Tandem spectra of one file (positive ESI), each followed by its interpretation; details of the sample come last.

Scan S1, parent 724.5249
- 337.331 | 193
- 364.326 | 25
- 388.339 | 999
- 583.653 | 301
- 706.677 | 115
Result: Tentatively the lipid PE 36:3 (C41H76NO8P, [M+H-H2O]+). tR 3203 s.
Peak formulas, by exact mass: 388.339 C22H46NO4+

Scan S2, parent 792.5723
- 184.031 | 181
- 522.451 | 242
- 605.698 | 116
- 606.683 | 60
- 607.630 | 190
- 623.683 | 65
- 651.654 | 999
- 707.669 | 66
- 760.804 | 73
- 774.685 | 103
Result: Tentative composition C42H83NO10P+. Much of the strong signal is not assigned to this ion. tR 3017 s.

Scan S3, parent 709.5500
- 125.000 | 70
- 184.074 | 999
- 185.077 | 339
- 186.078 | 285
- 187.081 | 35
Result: Tentative formulas, best first: C37H78N2O8P+ 0.16. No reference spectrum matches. tR 3020 s.

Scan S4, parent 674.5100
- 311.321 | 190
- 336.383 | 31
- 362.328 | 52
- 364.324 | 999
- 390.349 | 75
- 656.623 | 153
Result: Tentative composition C37H73NO7P+. tR 3277 s.
Peak formulas, by exact mass: 362.328 C20H44NO4+; 364.324 C23H42NO2+

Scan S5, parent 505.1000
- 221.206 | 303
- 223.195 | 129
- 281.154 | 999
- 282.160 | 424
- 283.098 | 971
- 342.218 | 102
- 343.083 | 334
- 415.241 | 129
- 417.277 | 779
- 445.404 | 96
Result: Likely siloxane background ion. A better scan would help confirm this. tR 3298 s.

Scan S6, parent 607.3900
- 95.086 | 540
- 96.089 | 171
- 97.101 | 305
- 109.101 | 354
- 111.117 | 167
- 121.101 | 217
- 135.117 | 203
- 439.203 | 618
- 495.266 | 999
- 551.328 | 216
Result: C38H56O4P+; most likely C38H55O4P as [M+H]+. No structure assigned. tR 3220 s.
Peak formulas, by exact mass: 95.086 C7H11+; 97.101 C7H13+; 109.101 C8H13+; 111.117 C8H15+; 121.101 C9H13+; 135.117 C10H15+; 439.203 C26H32O4P+; 495.266 C30H40O4P+; 551.328 C34H48O4P+
Structure candidates for C38H55O4P [M+H]+, most likely first: CC(C)(C)c1ccc(OP(=O)(Oc2ccc(C(C)(C)C)cc2C(C)(C)C)Oc2ccc(C(C)(C)C)cc2C(C)(C)C)cc1 (in silico), p=0.15; (2-tert-butylphenyl) bis(2,4-ditert-butylphenyl) phosphate, CC(C)(C)c1ccc(OP(=O)(Oc2ccccc2C(C)(C)C)Oc2ccc(C(C)(C)C)cc2C(C)(C)C)c(C(C)(C)C)c1, p=0.06; not listed, p=0.79

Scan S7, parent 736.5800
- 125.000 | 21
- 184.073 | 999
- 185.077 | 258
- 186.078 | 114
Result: Tentatively the lipid PC O-32:0;O (C40H82NO8P, [M+H]+). tR 3279 s.
Peak formulas, by exact mass: 184.073 C5H15NO4P+

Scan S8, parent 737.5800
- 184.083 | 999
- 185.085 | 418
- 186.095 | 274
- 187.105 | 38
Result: Tentatively the lipid PE 34:0 (C39H78NO8P, [M+NH4]+). tR 3336 s.

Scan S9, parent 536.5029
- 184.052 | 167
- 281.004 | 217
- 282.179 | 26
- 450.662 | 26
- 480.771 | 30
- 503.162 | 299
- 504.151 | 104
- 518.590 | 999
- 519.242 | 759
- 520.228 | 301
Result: Likely siloxane background ion. A better scan would help confirm this. tR 3167 s.

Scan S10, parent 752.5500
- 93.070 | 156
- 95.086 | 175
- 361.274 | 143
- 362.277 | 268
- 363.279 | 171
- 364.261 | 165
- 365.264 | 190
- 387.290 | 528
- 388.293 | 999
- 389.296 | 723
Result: Tentative composition C43H77NO7P+. What was isolated is the M+2 isotope of that ion. tR 3320 s.

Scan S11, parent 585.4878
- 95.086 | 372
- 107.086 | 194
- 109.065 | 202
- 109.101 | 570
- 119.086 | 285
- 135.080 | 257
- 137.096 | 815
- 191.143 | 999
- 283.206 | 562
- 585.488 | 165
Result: Tentative composition C38H65O4+. tR 3234 s.
Peak formulas, by exact mass: 95.086 C7H11+; 107.086 C8H11+; 109.065 C7H9O+; 109.101 C8H13+; 119.086 C9H11+; 135.080 C9H11O+; 137.096 C9H13O+; 191.143 C13H19O+; 283.206 C20H27O+; 585.488 C38H65O4+ precursor

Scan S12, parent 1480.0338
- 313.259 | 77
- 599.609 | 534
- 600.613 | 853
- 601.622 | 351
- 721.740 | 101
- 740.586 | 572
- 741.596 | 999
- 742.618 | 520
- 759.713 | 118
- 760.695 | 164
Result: Tentative composition C82H149N2O16P2+. Another ion of the same compound would help confirm this. Much of the strong signal is not assigned to this ion. tR 3189 s.

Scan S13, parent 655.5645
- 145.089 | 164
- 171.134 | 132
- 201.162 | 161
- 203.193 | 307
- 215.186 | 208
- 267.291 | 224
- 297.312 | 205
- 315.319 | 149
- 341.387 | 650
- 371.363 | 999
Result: Ion formula C43H75O4+; adduct and structure open. A better scan would help confirm this. tR 3157 s.

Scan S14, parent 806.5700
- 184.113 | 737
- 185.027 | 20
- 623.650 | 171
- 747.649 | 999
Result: Tentative composition C46H81NO8P+. Much of the strong signal is not assigned to this ion. tR 3211 s.

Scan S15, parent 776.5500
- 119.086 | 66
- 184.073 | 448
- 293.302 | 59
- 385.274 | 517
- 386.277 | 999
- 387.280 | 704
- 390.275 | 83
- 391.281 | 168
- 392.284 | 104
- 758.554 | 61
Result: Low-mass fragments fit 119.086 C9H11+. No confident formula. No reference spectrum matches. tR 3283 s.

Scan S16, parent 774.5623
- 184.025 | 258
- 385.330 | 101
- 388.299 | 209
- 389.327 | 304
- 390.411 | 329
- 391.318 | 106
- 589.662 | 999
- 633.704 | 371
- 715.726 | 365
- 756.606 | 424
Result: Tentative composition C42H81NO9P+. Much of the strong signal is not assigned to this ion. tR 3169 s.

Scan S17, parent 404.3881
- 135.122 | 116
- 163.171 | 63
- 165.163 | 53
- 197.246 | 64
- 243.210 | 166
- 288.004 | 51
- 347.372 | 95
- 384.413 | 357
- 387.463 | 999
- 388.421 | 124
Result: Ion formula C27H50NO+; adduct and structure open. A better scan would help confirm this. Much of the strong signal is not assigned to this ion. tR 3050 s.

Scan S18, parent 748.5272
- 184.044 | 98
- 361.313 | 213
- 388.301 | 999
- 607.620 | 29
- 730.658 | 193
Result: C43H75NO7P+; most likely C43H74NO7P as [M+H]+. No structure assigned. A better scan would help confirm this. tR 3168 s.
Peak formulas, by exact mass: 361.313 C24H41O2+; 388.301 C28H38N+

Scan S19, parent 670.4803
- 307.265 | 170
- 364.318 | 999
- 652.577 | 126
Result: Ion formula C37H69NO7P+; adduct and structure open. Likely class: Glycerophospholipids. A better scan would help confirm this. tR 3059 s.
Peak formulas, by exact mass: 307.265 C20H35O2+; 364.318 C23H42NO2+

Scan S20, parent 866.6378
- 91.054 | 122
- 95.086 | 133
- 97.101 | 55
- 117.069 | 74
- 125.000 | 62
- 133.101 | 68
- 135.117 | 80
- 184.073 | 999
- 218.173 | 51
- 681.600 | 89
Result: Low-mass fragments fit 135.117 C10H15+, 133.101 C10H13+, 97.101 C7H13+, 95.086 C7H11+, 91.054 C7H7+. No confident formula. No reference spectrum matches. tR 3236 s.

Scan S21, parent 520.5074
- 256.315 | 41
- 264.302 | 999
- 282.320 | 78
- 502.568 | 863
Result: Ion formula C34H66NO2+; adduct and structure open. A better scan would help confirm this. Much of the strong signal is not assigned to this ion. tR 3329 s.

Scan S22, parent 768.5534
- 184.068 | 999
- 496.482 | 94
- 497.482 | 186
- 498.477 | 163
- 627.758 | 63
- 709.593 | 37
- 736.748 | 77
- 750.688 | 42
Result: Ion formula C43H79NO8P+; adduct and structure open. Much of the strong signal is not assigned to this ion. tR 2989 s.

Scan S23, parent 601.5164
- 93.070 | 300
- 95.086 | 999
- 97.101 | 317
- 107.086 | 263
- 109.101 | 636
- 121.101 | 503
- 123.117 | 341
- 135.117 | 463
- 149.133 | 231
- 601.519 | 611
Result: Low-mass fragments fit 149.133 C11H17+, 135.117 C10H15+, 123.117 C9H15+, 121.101 C9H13+, 109.101 C8H13+, 107.086 C8H11+, 97.101 C7H13+, 95.086 C7H11+, 93.070 C7H9+. Tentative formulas, best first: C39H69O4+ 0.49. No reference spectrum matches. tR 3247 s.

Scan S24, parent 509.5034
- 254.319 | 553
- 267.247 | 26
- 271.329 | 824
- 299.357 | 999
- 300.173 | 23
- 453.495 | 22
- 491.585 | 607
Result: Ion formula C32H65N2O2+; adduct and structure open. A better scan would help confirm this. Much of the strong signal is not assigned to this ion. tR 3220 s.

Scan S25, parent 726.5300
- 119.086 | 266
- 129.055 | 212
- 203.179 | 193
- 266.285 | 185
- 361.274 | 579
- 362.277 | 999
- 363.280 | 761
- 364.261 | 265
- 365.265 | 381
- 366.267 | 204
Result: Low-mass fragments fit 119.086 C9H11+. No confident formula. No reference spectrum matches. tR 3301 s.

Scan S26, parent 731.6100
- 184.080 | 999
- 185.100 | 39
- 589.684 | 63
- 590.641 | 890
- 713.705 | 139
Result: Tentative composition C41H84N2O6P+. A better scan would help confirm this. Much of the strong signal is not assigned to this ion. tR 3318 s.

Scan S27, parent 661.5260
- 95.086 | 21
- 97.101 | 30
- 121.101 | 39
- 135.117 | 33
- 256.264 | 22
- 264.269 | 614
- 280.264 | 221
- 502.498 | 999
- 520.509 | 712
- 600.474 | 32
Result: Probably PE-Cer 34:1;O2, C36H73N2O6P, as [M+H]+. tR 3058 s.
Peak formulas, by exact mass: 264.269 C18H34N+; 280.264 C18H34NO+; 502.498 C34H64NO+; 520.509 C34H66NO2+

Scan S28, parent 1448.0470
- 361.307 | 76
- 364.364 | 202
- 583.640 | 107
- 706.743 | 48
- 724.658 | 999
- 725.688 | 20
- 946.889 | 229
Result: Tentative composition C82H149N2O14P2+. Another ion of the same compound would help confirm this. Much of the strong signal is not assigned to this ion. tR 3304 s.

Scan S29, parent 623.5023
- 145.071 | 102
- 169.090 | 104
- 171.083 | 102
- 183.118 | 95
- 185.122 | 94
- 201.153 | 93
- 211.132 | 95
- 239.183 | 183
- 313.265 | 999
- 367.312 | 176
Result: Ion formula C41H67O4+; adduct and structure open. A better scan would help confirm this. Much of the strong signal is not assigned to this ion. tR 3143 s.

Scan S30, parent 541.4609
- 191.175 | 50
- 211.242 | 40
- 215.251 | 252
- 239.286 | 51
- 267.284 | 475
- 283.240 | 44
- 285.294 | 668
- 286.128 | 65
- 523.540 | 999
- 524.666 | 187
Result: Tentative composition C36H61O3+. Another ion of the same compound would help confirm this. Much of the strong signal is not assigned to this ion. tR 3193 s.

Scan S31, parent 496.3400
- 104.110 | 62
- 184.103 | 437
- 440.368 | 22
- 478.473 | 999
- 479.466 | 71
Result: Tentative composition C24H51NO7P+. Much of the strong signal is not assigned to this ion. tR 3048 s.

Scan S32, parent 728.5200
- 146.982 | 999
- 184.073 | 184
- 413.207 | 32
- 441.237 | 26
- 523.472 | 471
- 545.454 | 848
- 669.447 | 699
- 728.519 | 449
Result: C38H76NNaO8P+; most likely C38H76NO8P as [M+Na]+. No structure assigned. tR 3025 s.
Peak formulas, by exact mass: 146.982 C2H5NaO4P+; 669.447 C35H67NaO8P+; 728.519 C38H76NNaO8P+ precursor

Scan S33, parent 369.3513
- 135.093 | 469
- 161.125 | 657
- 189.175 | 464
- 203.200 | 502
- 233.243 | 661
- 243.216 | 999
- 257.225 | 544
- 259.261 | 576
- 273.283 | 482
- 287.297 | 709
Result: Ion formula C27H45+; adduct and structure open. A better scan would help confirm this. Much of the strong signal is not assigned to this ion. tR 3046 s.

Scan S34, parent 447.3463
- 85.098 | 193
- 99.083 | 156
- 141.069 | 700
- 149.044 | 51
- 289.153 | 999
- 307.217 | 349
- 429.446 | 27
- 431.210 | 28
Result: Tentative composition C28H47O4+. Much of the strong signal is not assigned to this ion. tR 3165 s.

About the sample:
Organism: Mus musculus; MERS coronavirus
Mass spectrometer: LTQ Orbitrap Velos
Study design: Lipidomics of lungs from hDPP4 transgenic mice infected with mouse-adapted icMERS-CoV at two doses, compared with mock-infected controls, sampled on days 2, 4 and 7. The study is part of a multi-omics compendium of host responses to viral infection.
Material: lung
Time: day 2
Treatment: icMERS-CoV MA1 infection, 5x10^4 pfu
Dose: 5x10^4 pfu
Strain: C57BL/6J-hDPP4
Method: lipidomics LC-MS/MS positive mode, LTQ Orbitrap Velos, HSS T3
Study: Mouse lung lipidome response to an icMERS coronavirus MM001
